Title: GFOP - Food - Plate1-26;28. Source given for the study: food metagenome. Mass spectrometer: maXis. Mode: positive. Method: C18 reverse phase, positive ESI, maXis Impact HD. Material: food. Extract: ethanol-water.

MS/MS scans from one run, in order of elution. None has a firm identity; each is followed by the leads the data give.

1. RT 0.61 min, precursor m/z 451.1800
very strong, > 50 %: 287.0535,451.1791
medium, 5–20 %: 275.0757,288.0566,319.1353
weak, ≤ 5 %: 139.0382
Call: Candidate ion formulas, none certain: C24H27N4O3S+ (score 0.19, explains 100%).

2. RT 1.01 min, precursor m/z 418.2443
very strong, > 50 %: 418.2437 [precursor]
strong, 20–50 %: 238.1797 [C14H24NO2+],400.2314 [C20H34NO7+]
medium, 5–20 %: 220.1690 [C14H22NO+],256.1911 [C14H26NO3+],298.2036,382.2236 [C20H32NO6+],401.2356
weak, ≤ 5 %: 221.1734,239.1818,254.1715,257.1896 [C18H25O+],280.1891,287.0563,383.2249,402.2411
Call: Likely formula C20H35NO8 ([M+H]+, ion C20H36NO8+). Estimated probability 0.89.

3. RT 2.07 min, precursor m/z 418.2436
very strong, > 50 %: 256.1915 [C14H26NO3+],418.2441 [precursor]
strong, 20–50 %: 400.2346 [C20H34NO7+]
medium, 5–20 %: 220.1689 [C14H22NO+],238.1831,257.1933,287.0517,317.0851,401.2384
weak, ≤ 5 %: 382.2106
Call: Ion formula probably C20H36NO8+. The call may need more than this one scan. Estimated probability 0.78.

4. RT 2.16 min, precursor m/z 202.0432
very strong, > 50 %: 175.0316 [C9H7N2S+],202.0439 [precursor]
medium, 5–20 %: 131.0598 [C8H7N2+],176.0372
weak, ≤ 5 %: 92.0495 [C6H6N+]
Call: Likely Thiabendazole, c1ccc2[nH]c(-c3cscn3)nc2c1 (C10H7N3S, [M+H]+). Likely class: Benzimidazoles. Estimated probability 0.81.
Possible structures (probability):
- Thiabendazole, c1ccc2[nH]c(-c3cscn3)nc2c1 as [M+H]+, p=81%
- 4-(3H-benzimidazol-1-ium-1-yl)-1,3-thiazole, c1ccc2c(c1)[nH]c[n+]2-c1cscn1 as [M+H]+, p=7%
- none of these, p=12%

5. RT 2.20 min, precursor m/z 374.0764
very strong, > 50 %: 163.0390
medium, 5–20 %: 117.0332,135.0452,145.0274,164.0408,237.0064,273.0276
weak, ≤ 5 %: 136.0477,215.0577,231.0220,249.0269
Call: No confident match or formula.

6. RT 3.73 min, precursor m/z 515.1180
very strong, > 50 %: 139.0395 [C7H7O3+],151.0391 [C8H7O3+],179.0330 [C9H7O4+],225.0393 [C10H9O6+]
strong, 20–50 %: 123.0442 [C7H7O2+],183.0286 [C8H7O5+],195.0279 [C9H7O5+],207.0288 [C10H7O5+],213.0398 [C9H9O6+],345.0591 [C17H13O8+],363.0725 [C17H15O9+]
medium, 5–20 %: 140.0396,152.0442,165.0183 [C8H5O4+],165.0542 [C9H9O3+],167.0340 [C8H7O4+],197.0430,285.0789,303.0571,303.0854 [C16H15O6+],357.0632,364.0740
Call: Ion formula probably C25H23O12+. This ion alone may not settle the call. Estimated probability 0.65.

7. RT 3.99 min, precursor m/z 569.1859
very strong, > 50 %: 107.0497 [C7H7O+],275.0912 [C15H15O5+]
strong, 20–50 %: 169.0491 [C8H9O4+]
medium, 5–20 %: 108.0539,115.0388 [C5H7O3+],133.0487 [C5H9O4+],149.0595 [C9H9O2+],276.0923,303.0506 [C15H11O7+],317.0994
weak, ≤ 5 %: 127.0384 [C6H7O3+],170.0495,211.0598,235.0586,287.0894
Call: Likely formula C26H32O14 ([M+H]+, ion C26H33O14+). Likely class: Flavonoids. Estimated probability 0.98.
Possible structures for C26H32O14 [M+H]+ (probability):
- O=C(CCc1ccc(O)cc1)c1c(O)cc(O)cc1OC1OC(COC2OCC(O)C(O)C2O)C(O)C(O)C1O, p=30%
- Phloretin xylosyl-galactoside, O=C(CCc1ccc(O)cc1)c1c(O)cc(O)cc1OC1OC(CO)C(O)C(O)C1OC1OC(CO)C(O)C1O, p=4%
- none of these, p=66%

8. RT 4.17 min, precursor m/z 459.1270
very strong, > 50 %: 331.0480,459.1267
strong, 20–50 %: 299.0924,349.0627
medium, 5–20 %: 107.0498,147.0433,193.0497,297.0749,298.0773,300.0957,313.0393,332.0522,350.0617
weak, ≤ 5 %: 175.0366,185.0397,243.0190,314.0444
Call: Composition C21H24NaO10+; not identified further. This scan alone may not settle the call.

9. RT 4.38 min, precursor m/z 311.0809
very strong, > 50 %: 156.0766 [C6H10N3O2+ (piece *Nc1cc(OC)nc(OC)n1)]
strong, 20–50 %: 108.0446 [C6H6NO+],156.0114 [C6H6NO2S+ (piece *S(=O)(=O)c1ccc(N)cc1)],311.0822 [precursor]
medium, 5–20 %: 92.0499 [C6H6N+ (piece *c1ccc(N)cc1)],127.0495 [C5H7N2O2+],154.0596,155.0670,157.0797,173.0582,218.0235 [C6H8N3O4S+ (piece *S(=O)(=O)Nc1cc(OC)nc(OC)n1)],245.1006
weak, ≤ 5 %: 125.0575,141.0524,230.0778
Call: Likely Sulfadimethoxine, COc1cc(NS(=O)(=O)c2ccc(N)cc2)nc(OC)n1 (C12H14N4O4S, [M+H]+). Likely class: Benzene and substituted derivatives. Estimated probability 0.79.
Possible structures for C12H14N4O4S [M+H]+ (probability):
- Sulfadimethoxine, COc1cc(NS(=O)(=O)c2ccc(N)cc2)nc(OC)n1, p=79%
- sulphamoprine, COc1cc(OC)nc(NS(=O)(=O)c2ccc(N)cc2)n1, p=9%
- Sulfadoxine, COc1ncnc(NS(=O)(=O)c2ccc(N)cc2)c1OC, p=5%
- none of these, p=7%

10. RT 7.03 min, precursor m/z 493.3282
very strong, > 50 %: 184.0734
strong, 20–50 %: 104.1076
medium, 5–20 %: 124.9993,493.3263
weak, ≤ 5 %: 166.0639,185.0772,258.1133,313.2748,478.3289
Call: Candidate ion formulas, none certain: C27H45N2O6+ (score 0.27, explains 83%). Fragments with one fitting formula: 104.1076 C5H14NO+.

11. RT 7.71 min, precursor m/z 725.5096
very strong, > 50 %: 603.5355 [C39H71O4+]
strong, 20–50 %: 148.9976,604.5377,725.5065 [precursor]
medium, 5–20 %: 135.1180,183.0426 [C5H12O5P+],247.2401,265.2539 [C18H33O+],339.2902 [C21H39O3+],551.5145,577.5177 [C37H69O4+],599.5052 [C39H67O4+],600.5007,601.5167 [C39H69O4+],602.5246
weak, ≤ 5 %: 83.0879,97.1004 [C7H13+],109.0986,137.1347,443.2504,578.5212,617.5157
Call: Likely formula C41H73O8P ([M+H]+, ion C41H74O8P+). This scan alone may not settle the call. Estimated probability 0.85.
Possible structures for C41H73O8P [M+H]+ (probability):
- CCCCCC=CCC=CCCCCCCCC(=O)OCC(COP(=O)(O)OCC)OC(=O)CCCCCCCC=CCC=CCCCCC, p=30%
- CCC=CCC=CCC=CCCCCCCCCCC(=O)OC(COC(=O)CCCCCCCC=CCCCCCC)COP(=O)(O)OCC, p=7%
- none of these, p=63%

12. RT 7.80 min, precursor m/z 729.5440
very strong, > 50 %: 603.5344 [C39H71O4+]
strong, 20–50 %: 184.0733 [C9H12O4+•],604.5387
medium, 5–20 %: 149.1336 [C11H17+],265.2521 [C18H33O+],339.2904 [C21H39O3+],601.5162 [C39H69O4+],605.5421,726.5116
weak, ≤ 5 %: 121.0994,183.0414 [C5H12O5P+],247.2441,602.5276
Call: Likely formula C41H77O8P ([M+H]+, ion C41H78O8P+). Likely class: Glycerophospholipids. Estimated probability 0.93.
Possible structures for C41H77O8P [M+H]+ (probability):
- CCCCCCCCC=CCCCCCCCC(=O)OCC(COP(=O)(O)OCC)OC(=O)CCCCCCCC=CCCCCCCCC, p=30%
- CCCCCCCCC=CCCCCCCCC(=O)OCC(COP(=O)(OC)OC)OC(=O)CCCCCCCC=CCCCCCCCC, p=7%
- CCCCCCCC=CCCCCCCCC(=O)OCC(COP(=O)(O)OCC)OC(=O)CCCCCCCC=CCCCCCCCCC, p=5%
- none of these, p=58%

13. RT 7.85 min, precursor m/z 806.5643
very strong, > 50 %: 146.9823 [C2H5NaO4P+],623.5010,806.5659 [precursor]
strong, 20–50 %: 601.5186,624.5091,747.4932 [C41H73NaO8P+],748.5007 [C41H74NaO8P+•]
medium, 5–20 %: 184.0726,602.5311,625.5161,749.5125 [C41H75NaO8P+]
weak, ≤ 5 %: 465.2334,502.3232
Call: Ion formula probably C44H82NNaO8P+. Likely class: Glycerophospholipids. Estimated probability 0.74.

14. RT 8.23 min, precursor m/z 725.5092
very strong, > 50 %: 603.5352 [C39H71O4+]
strong, 20–50 %: 148.9981,604.5396
medium, 5–20 %: 121.1036,123.1176 [C9H15+],135.1158,183.0395,265.2531 [C18H33O+],339.2871,577.5229 [C37H69O4+],578.5280,599.4989,600.5024,601.5196 [C39H69O4+],725.5073 [precursor]
weak, ≤ 5 %: 95.0872,109.1023,247.2417,469.2721,551.5077
Call: Likely formula C41H73O8P ([M+H]+, ion C41H74O8P+). This scan alone may not settle the call. Estimated probability 0.80.
Possible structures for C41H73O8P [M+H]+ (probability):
- CCCCCC=CCC=CCCCCCCCC(=O)OCC(COP(=O)(O)OCC)OC(=O)CCCCCCCC=CCC=CCCCCC, p=30%
- CCC=CCC=CCC=CCCCCCCCCCC(=O)OC(COC(=O)CCCCCCCC=CCCCCCC)COP(=O)(O)OCC, p=6%
- none of these, p=64%

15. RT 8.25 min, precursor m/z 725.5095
very strong, > 50 %: 603.5366 [C39H71O4+]
strong, 20–50 %: 148.9981,604.5367
medium, 5–20 %: 183.0413 [C5H12O5P+],247.2466,265.2508,339.2885 [C21H39O3+],599.5049 [C39H67O4+],600.5090,601.5173 [C39H69O4+],725.5072 [precursor]
weak, ≤ 5 %: 95.0866,97.1021,109.1018,121.1015,135.1181,149.1339,155.0101 [C3H8O5P+],577.5208 [C37H69O4+],578.5200,602.5209
Call: Likely formula C41H73O8P ([M+H]+, ion C41H74O8P+). This scan alone may not settle the call. Estimated probability 0.81.
Possible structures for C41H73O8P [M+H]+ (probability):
- CCCCCC=CCC=CCCCCCCCC(=O)OCC(COP(=O)(O)OCC)OC(=O)CCCCCCCC=CCC=CCCCCC, p=30%
- CCC=CCC=CCC=CCCCCCCCCCC(=O)OC(COC(=O)CCCCCCCC=CCCCCCC)COP(=O)(O)OCC, p=7%
- none of these, p=63%
